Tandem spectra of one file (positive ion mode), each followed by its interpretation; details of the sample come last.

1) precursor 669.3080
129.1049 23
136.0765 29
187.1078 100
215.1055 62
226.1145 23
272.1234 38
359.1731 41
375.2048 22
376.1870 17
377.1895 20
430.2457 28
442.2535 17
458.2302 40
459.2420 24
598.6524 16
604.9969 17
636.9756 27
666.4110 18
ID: Fragments with one fitting formula: 136.0765 C8H10NO+. Eluted at 3.9 min.

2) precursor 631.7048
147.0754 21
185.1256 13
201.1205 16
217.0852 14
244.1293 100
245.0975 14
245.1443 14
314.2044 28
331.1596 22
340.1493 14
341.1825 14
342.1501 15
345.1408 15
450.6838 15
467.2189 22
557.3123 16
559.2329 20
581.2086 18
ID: Fragments with one fitting formula: 147.0754 C5H11N2O3+. Eluted at 3.3 min.

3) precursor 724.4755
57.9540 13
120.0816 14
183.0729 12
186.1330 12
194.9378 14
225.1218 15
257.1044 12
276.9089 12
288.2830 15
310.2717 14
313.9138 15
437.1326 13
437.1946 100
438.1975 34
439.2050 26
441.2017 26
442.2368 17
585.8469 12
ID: Fragments with one fitting formula: 120.0816 C8H10N+. Eluted at 5.8 min.

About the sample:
Sample origin: Homo sapiens
MS platform: maXis
Study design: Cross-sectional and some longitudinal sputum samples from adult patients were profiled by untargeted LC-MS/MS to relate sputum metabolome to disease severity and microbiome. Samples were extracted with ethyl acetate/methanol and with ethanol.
Run details: material: mouth rinse; method: C18 reversed-phase, positive ESI, maXis qTOF
Project: Cross Sectional CF Sputum Samples
